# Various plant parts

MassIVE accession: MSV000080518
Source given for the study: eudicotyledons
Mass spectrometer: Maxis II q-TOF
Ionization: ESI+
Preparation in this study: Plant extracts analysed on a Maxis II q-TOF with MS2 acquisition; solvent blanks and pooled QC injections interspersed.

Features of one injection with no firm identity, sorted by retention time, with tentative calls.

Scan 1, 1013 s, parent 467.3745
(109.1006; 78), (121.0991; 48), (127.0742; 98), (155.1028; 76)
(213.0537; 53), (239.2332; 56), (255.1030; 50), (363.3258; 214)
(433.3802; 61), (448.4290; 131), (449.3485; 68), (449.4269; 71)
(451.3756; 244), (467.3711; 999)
Ion formula probably C28H51O5+. May be an in-source fragment.

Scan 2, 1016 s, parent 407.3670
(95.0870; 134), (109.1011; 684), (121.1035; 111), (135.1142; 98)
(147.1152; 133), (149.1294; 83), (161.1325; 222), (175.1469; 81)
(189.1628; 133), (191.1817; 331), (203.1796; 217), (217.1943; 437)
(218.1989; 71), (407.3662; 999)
C30H47+; most likely C30H50O2 as [M+H-2H2O]+. No structure assigned. This scan alone may not settle the call. Confidence 0.73.
Peak assignments: 407.3662 = C30H47+ (precursor); 217.1943 = C16H25+; 203.1796 = C15H23+; 189.1628 = C14H21+; 109.1011 = C8H13+

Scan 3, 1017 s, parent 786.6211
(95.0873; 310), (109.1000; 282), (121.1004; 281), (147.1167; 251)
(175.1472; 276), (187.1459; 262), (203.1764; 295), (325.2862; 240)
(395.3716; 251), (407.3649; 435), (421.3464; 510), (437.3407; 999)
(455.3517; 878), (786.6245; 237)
Formula: undetermined. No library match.

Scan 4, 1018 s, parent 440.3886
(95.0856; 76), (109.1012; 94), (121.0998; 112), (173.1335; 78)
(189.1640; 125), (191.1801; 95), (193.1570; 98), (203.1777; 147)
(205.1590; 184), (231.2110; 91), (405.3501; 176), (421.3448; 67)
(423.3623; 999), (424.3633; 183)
C30H50NO+; most likely C30H46O as [M+NH4]+. No structure assigned. Confidence 0.82.
Peak assignments: 423.3623 = C30H47O+; 405.3501 = C30H45+; 231.2110 = C17H27+; 205.1590 = C14H21O+; 191.1801 = C14H23+; 189.1640 = C14H21+; 109.1012 = C8H13+; 95.0856 = C7H11+

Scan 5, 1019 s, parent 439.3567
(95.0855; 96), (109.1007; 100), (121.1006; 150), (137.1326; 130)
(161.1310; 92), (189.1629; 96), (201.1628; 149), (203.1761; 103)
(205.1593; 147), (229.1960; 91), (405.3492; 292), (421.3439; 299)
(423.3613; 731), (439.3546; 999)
Composition C30H47O2+; not identified further.

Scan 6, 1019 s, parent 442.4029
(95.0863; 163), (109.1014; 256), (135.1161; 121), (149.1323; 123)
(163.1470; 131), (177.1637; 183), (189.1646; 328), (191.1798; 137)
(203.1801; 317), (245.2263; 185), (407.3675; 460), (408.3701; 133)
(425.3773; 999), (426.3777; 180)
C30H52NO+; most likely C30H48O as [M+NH4]+. No structure assigned. This scan alone may not settle the call. Confidence 0.80.
Peak assignments: 425.3773 = C30H49O+; 407.3675 = C30H47+; 245.2263 = C18H29+; 203.1801 = C15H23+; 191.1798 = C14H23+; 189.1646 = C14H21+; 177.1637 = C13H21+; 109.1014 = C8H13+; 95.0863 = C7H11+

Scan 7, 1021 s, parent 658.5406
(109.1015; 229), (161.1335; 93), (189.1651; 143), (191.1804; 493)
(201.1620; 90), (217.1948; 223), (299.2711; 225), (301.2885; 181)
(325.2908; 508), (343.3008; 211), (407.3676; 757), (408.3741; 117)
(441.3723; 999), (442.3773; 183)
Ion formula probably C41H72NO5+. Confidence 0.52.
Peak assignments: 441.3723 = C30H49O2+; 408.3741 = C30H48+•; 407.3676 = C30H47+; 343.3008 = C24H39O+; 301.2885 = C22H37+; 217.1948 = C16H25+; 191.1804 = C14H23+; 109.1015 = C8H13+

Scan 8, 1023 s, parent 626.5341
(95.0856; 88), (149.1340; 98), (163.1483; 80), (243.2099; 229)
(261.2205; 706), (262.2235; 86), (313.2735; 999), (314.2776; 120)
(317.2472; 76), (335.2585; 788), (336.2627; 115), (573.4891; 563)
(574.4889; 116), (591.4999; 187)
Ion formula probably C37H72NO6+.
Peak assignments: 591.4999 = C37H67O5+; 573.4891 = C37H65O4+; 335.2585 = C21H35O3+; 317.2472 = C21H33O2+; 313.2735 = C19H37O3+; 261.2205 = C18H29O+; 243.2099 = C18H27+; 95.0856 = C7H11+

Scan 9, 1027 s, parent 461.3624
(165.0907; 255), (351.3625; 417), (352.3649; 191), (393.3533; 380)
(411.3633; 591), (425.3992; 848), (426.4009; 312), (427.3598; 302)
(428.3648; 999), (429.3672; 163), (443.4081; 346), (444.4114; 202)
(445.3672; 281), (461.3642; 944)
Ion formula probably C29H49O4+.

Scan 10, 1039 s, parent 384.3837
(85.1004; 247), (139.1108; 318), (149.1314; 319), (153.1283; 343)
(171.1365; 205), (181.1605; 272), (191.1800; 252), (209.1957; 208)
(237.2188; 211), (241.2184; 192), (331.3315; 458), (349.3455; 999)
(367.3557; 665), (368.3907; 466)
Precursor loses NH3 to 367.3557, H2O + NH3 to 349.3455. Fragments with one fitting formula: 85.1004 C6H13+. Formula: undetermined. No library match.

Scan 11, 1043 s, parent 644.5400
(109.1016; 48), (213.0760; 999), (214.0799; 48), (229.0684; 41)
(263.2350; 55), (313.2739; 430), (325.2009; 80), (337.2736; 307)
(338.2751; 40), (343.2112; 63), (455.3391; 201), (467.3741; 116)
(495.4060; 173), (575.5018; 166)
Ion formula probably C42H71NNaO2+. This ion alone may not settle the call. Confidence 0.88.
Peak assignments: 575.5018 = C38H66NNaO+•; 337.2736 = C22H36NNa+•; 263.2350 = C16H32NaO+; 213.0760 = C11H12NNaO2+•; 109.1016 = C8H13+

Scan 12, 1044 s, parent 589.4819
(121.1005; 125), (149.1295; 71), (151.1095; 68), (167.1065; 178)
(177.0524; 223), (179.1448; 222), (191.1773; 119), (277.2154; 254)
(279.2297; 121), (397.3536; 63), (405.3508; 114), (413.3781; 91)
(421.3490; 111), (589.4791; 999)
Formula: undetermined. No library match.

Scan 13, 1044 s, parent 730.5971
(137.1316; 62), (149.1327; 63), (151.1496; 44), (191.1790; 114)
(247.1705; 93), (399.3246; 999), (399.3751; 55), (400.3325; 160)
Ion formula probably C45H80NO6+. Confidence 0.57.
Peak assignments: 400.3325 = C27H44O2+•; 399.3246 = C27H43O2+; 247.1705 = C16H23O2+; 191.1790 = C14H23+; 137.1316 = C10H17+

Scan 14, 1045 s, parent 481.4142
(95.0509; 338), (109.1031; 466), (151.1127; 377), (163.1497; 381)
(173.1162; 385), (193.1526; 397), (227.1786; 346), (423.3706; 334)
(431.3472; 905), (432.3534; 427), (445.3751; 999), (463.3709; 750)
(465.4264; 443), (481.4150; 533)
Formula: undetermined. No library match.

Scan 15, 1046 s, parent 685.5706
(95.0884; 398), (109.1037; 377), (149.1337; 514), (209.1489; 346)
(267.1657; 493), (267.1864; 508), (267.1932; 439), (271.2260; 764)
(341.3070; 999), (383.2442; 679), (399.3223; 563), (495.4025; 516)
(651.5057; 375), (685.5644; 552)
Formula: undetermined. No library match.
